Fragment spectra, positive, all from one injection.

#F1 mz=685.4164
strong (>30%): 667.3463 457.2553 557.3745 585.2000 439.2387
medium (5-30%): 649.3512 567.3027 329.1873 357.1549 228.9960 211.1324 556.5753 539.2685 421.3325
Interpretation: Tentative composition C36H61O12+. This scan alone may not settle the call. Much of the strong signal is not assigned to this ion. RT 295 s.

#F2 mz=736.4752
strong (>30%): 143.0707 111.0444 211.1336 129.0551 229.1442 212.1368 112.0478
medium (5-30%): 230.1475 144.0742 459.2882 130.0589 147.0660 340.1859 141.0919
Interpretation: Fragments with one fitting formula: 147.0660 C6H11O4+, 143.0707 C7H11O3+, 141.0919 C8H13O2+, 129.0551 C6H9O3+, 111.0444 C6H7O2+. RT 303 s.

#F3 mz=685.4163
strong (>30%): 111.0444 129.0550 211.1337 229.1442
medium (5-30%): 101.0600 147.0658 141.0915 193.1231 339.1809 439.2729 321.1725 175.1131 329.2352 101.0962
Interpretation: Tentative composition C36H61O12+. Estimated probability 0.77. RT 305 s.
Possible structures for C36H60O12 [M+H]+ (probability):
  O=C1CCCCC(=O)OCCCCCCOC(=O)CCCCC(=O)OCCCCCCOC(=O)CCCCC(=O)OCCCCCCO1 (in silico): 0.13
  something else: 0.87

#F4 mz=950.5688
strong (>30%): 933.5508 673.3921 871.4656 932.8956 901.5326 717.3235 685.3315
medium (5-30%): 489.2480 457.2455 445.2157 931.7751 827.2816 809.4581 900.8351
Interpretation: Composition C47H84NO18+; not identified further. This scan alone may not settle the call. RT 307 s.

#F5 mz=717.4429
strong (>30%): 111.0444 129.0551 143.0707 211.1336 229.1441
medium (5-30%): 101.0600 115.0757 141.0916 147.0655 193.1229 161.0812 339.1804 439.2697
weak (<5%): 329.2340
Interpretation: Tentative composition C37H65O13+. Another ion of the same compound would help confirm this. Estimated probability 0.87. RT 302 s.

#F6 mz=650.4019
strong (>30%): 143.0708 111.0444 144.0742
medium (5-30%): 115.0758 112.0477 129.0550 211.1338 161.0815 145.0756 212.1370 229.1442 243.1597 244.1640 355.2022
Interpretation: Fragments with one fitting formula: 161.0815 C7H13O4+, 143.0708 C7H11O3+, 129.0550 C6H9O3+, 115.0758 C6H11O2+, 111.0444 C6H7O2+. RT 306 s.

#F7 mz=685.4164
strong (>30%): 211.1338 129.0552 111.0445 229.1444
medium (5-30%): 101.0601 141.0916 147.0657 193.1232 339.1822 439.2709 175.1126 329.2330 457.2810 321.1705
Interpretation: Tentative composition C36H61O12+. Estimated probability 0.77. RT 295 s.
Possible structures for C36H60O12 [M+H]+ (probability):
  O=C1CCCCC(=O)OCCCCCCOC(=O)CCCCC(=O)OCCCCCCOC(=O)CCCCC(=O)OCCCCCCO1 (in silico): 0.13
  something else: 0.87

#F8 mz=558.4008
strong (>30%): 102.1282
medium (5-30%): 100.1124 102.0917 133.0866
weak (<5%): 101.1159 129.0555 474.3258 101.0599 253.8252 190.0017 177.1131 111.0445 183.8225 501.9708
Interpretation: Fragments with one fitting formula: 133.0866 C6H13O3+, 102.1282 C6H16N+, 102.0917 C5H12NO+, 100.1124 C6H14N+. Formula candidates: C30H56NO8+ (60% of fragment height). RT 294 s.

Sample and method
Sample origin: Homo sapiens
Instrument: LTQ Orbitrap Velos
Study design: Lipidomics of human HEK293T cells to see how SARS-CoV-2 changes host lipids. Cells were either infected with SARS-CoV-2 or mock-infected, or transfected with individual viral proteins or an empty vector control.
Time: 24 h
Material: cells
Treatment: SARS-CoV-2 infection (USA-WA1/2020)
Strain: HEK293T-ACE2
Project: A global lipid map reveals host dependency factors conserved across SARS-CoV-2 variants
